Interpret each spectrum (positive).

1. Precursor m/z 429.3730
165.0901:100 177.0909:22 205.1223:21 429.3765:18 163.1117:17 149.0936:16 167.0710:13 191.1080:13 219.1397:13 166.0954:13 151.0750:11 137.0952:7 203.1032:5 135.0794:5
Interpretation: Fragment formulas: 205.1223 C13H17O2+, 177.0909 C11H13O2+, 165.0901 C10H13O2+, 163.1117 C11H15O+, 151.0750 C9H11O2+, 137.0952 C9H13O+. C29H49O2+; most likely C29H48O2 as [M+H]+. No structure assigned. RT 10.7 min.
Ranked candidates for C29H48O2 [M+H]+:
0.30 C=C(C)CCCC(C)CCCC(C)CCCC1(C)CCc2c(C)c(O)c(C)c(C)c2O1
0.03 C=C(C)C(CCC(C)CCCC(C)C)CCC1(C)CCc2c(C)c(O)c(C)c(C)c2O1
0.67 none of these

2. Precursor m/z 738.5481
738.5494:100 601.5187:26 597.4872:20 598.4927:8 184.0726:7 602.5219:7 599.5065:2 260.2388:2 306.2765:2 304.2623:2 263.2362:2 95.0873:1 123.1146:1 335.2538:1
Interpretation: A weak lead: HexCer 34:1;O3, C40H77NO9, [M+Na]+. This ion alone may not settle the call. RT 10.1 min.

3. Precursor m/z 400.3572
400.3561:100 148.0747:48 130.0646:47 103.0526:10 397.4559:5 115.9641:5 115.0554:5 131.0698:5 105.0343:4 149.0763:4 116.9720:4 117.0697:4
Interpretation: Low-mass fragments fit 130.0646 C9H8N+, 117.0697 C9H9+. Commonly read as 130.0646 (indole methylene), though other structures fit. RT 10.2 min.

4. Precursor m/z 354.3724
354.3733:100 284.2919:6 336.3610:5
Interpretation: Mass differences fit H2O to 336.3610. Tentative composition C23H48NO+. This scan alone may not settle the call. RT 11.0 min.

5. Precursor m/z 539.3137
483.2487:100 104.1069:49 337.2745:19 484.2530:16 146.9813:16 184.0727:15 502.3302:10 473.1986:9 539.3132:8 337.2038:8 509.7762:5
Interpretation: Mass differences fit C4H8 to 483.2487. Low-mass fragments fit 104.1069 C5H14NO+. Commonly read as 104.1069 (choline), though other structures fit. RT 6.8 min.

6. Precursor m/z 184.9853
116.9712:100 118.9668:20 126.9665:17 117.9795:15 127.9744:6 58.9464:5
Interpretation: Reads as inorganic or metal-containing ion. RT 11.2 min.

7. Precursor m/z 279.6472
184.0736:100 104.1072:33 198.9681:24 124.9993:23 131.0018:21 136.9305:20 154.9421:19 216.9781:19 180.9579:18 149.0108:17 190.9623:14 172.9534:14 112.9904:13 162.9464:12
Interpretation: Reads as inorganic or metal-containing ion. This scan alone may not settle the call. RT 6.8 min.

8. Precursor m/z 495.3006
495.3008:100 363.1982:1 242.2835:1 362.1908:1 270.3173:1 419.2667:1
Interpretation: Tentative composition C33H39N2O2+. This scan alone may not settle the call. RT 9.8 min.

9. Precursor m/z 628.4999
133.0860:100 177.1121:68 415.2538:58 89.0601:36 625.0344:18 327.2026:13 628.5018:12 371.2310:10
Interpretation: C32H70NO10+; most likely C32H66O10 as [M+NH4]+. No structure assigned. RT 8.5 min.
Ranked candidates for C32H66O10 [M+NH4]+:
0.51 CCCCCCCCCCCCCCOCCOCCOCCOCCOCCOCCOCCOCCOCCO
0.49 none of these

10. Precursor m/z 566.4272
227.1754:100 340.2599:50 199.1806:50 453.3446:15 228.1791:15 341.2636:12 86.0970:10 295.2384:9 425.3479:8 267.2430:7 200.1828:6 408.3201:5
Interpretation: Peaks explained: 227.1754 C12H23N2O2+, 199.1806 C11H23N2O+, 86.0970 C5H12N+. Tentatively Viscumamide, CCC(C)C1NC(=O)C(CC(C)C)NC(=O)C(C(C)CC)NC(=O)C(CC(C)C)NC(=O)C(CC(C)C)NC1=O or a related isomer (C30H55N5O5, [M+H]+). RT 7.2 min.
Ranked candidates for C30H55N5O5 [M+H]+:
0.19 CC(C)CC1NC(=O)C(CC(C)C)NC(=O)C(CC(C)C)NC(=O)C(CC(C)C)NC(=O)C(CC(C)C)NC1=O
0.13 Viscumamide, CCC(C)C1NC(=O)C(CC(C)C)NC(=O)C(C(C)CC)NC(=O)C(CC(C)C)NC(=O)C(CC(C)C)NC1=O
0.07 Clavatustide C, CCC(C)C1NC(=O)C(CC(C)C)NC(=O)C(CC(C)C)NC(=O)C(CC(C)C)NC(=O)C(C(C)CC)NC1=O
0.07 Cyclo-(L-Ile-Leu-Leu-Leu-Leu), CCC(C)C1NC(=O)C(CC(C)C)NC(=O)C(CC(C)C)NC(=O)C(CC(C)C)NC(=O)C(CC(C)C)NC1=O
0.54 none of these

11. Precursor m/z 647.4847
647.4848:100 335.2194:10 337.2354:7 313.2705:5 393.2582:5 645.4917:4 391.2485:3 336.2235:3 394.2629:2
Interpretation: Tentative composition C37H68NaO7+. This scan alone may not settle the call. RT 10.3 min.

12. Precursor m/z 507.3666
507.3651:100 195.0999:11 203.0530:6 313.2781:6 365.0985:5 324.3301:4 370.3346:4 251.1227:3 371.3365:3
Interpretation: Composition C28H52NaO6+; not identified further. This scan alone may not settle the call. RT 9.6 min.

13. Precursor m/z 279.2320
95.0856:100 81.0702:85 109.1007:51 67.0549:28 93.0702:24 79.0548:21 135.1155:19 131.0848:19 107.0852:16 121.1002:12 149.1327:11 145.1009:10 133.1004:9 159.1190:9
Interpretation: Assigned ions: 109.1007 C8H13+, 95.0856 C7H11+, 81.0702 C6H9+. Likely the lipid FA 18:3 (C18H30O2, [M+H]+). RT 7.1 min.

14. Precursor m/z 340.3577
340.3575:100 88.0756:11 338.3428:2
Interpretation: C22H46NO+; most likely C22H45NO as [M+H]+. No structure assigned. RT 10.0 min.
Ranked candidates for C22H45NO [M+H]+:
0.11 N-octadecylbutanamide, CCCCCCCCCCCCCCCCCCNC(=O)CCC
0.06 4-octadecylmorpholine, CCCCCCCCCCCCCCCCCCN1CCOCC1
0.03 2-methyl-N-octadecylpropanamide, CCCCCCCCCCCCCCCCCCNC(=O)C(C)C
0.80 none of these

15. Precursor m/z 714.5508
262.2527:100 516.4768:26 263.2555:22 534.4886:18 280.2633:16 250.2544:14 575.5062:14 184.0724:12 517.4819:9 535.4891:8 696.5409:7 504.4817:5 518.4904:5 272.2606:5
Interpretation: Fragment formulas: 534.4886 C34H64NO3+, 516.4768 C34H62NO2+, 280.2633 C18H34NO+, 262.2527 C18H32N+. A weak lead: HexCer 34:2;O3, C40H75NO9, [M+H]+. RT 10.0 min.

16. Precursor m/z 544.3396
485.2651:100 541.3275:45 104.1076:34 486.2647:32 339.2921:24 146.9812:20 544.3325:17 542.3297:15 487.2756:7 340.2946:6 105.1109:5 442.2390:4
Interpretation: Mass differences fit C3H9N to 485.2651. Assigned ions: 146.9812 C2H5NaO4P+, 104.1076 C5H14NO+. Composition C26H52NNaO7P+; not identified further. RT 7.2 min.

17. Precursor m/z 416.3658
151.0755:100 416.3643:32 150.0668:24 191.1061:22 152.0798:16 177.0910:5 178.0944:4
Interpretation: Low-mass fragments fit 151.0755 C9H11O2+. Candidate ion formulas, none certain: C24H51NO2P+, score 0.14. RT 10.9 min.

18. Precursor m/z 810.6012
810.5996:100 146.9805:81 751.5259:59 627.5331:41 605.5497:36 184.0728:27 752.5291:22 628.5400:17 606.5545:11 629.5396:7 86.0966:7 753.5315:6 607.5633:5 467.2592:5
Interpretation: Mass differences fit C3H9N to 751.5259. Fragments: 751.5259 C41H77NaO8P+, 605.5497 C39H73O4+, 86.0966 C5H12N+. Composition C44H86NNaO8P+; not identified further. Likely class: Glycerophospholipids. RT 11.1 min.

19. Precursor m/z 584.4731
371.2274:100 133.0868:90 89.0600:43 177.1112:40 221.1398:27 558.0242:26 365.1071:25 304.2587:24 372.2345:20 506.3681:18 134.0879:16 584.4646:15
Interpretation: Tentative composition C30H66NO9+. RT 8.5 min.

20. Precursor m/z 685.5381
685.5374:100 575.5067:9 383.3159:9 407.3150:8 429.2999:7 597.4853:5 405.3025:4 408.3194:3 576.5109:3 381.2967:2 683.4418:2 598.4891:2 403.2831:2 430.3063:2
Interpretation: Composition C41H74NaO6+; not identified further. This scan alone may not settle the call. RT 11.1 min.

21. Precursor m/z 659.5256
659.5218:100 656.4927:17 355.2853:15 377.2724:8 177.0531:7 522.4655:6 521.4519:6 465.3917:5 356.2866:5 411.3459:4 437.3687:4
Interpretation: Tentative composition C39H72NaO6+. This scan alone may not settle the call. RT 10.4 min.

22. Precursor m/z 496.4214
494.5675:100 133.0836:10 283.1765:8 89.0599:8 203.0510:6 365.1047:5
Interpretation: Tentative composition C26H58NO7+. This scan alone may not settle the call. Much of the strong signal is not assigned to this ion. RT 8.6 min.

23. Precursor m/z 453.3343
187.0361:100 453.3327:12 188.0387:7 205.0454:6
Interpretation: Tentative composition C28H46NaO3+. RT 10.7 min.
Ranked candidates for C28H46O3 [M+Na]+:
0.11 Cc1c(O)cc2c(c1C=O)OC(C)(CCCC(C)CCCC(C)CCCC(C)C)CC2
0.10 Cc1cc(O)c(C=O)c2c1OC(C)(CCCC(C)CCCC(C)CCCC(C)C)CC2
0.06 CC(=O)c1c(O)ccc2c1OC(C)(CCCC(C)CCCC(C)CCCC(C)C)CC2
0.04 CC(=O)c1cc2c(cc1O)OC(C)(CCCC(C)CCCC(C)CCCC(C)C)CC2
0.69 none of these

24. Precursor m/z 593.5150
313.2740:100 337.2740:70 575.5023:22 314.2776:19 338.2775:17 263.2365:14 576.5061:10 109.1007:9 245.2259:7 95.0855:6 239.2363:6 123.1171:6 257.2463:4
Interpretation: Mass differences fit H2O to 575.5023. Fragments: 575.5023 C37H67O4+, 337.2740 C21H37O3+, 313.2740 C19H37O3+. Tentative composition C37H69O5+. RT 10.6 min.

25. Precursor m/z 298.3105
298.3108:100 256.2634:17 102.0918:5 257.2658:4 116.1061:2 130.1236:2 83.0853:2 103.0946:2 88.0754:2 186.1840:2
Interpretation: Mass differences fit C3H6 to 256.2634. Fragment formulas: 256.2634 C16H34NO+, 102.0918 C5H12NO+. Tentatively N-ethylheptadecanamide, CCCCCCCCCCCCCCCCC(=O)NCC or a related isomer (C19H39NO, [M+H]+). Likely class: Fatty Acyls. RT 9.3 min.

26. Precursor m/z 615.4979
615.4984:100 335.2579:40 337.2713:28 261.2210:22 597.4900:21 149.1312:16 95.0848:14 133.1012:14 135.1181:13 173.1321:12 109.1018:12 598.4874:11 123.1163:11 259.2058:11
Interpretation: Composition C39H67O5+; not identified further. This scan alone may not settle the call. RT 10.0 min.

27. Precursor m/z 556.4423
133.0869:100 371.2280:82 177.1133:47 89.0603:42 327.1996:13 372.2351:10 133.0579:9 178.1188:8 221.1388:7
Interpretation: Fragments: 371.2280 C16H35O9+, 89.0603 C4H9O2+. Composition C28H62NO9+; not identified further. RT 7.8 min.

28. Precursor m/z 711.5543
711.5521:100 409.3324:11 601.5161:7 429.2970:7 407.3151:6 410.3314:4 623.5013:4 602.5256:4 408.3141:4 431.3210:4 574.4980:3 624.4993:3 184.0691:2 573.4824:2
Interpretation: Composition C43H76NaO6+; not identified further. RT 11.2 min.

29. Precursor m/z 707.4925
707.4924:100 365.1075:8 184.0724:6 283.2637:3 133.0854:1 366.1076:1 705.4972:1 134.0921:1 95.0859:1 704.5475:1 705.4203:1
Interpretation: Low-mass fragments fit 133.0854 C6H13O3+, 95.0859 C7H11+. Commonly read as 133.0854 (polyethylene glycol unit), though other structures fit. RT 8.1 min.

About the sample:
Source given for the study: food metagenome
Instrument: maXis
Study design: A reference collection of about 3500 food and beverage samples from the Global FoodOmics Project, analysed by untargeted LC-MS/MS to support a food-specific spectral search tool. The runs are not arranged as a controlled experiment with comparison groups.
Material: food and beverage
Method: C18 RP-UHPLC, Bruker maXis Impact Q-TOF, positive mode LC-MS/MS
Extract: ethanol
Title: Global Foodomics dataset 3500
MassIVE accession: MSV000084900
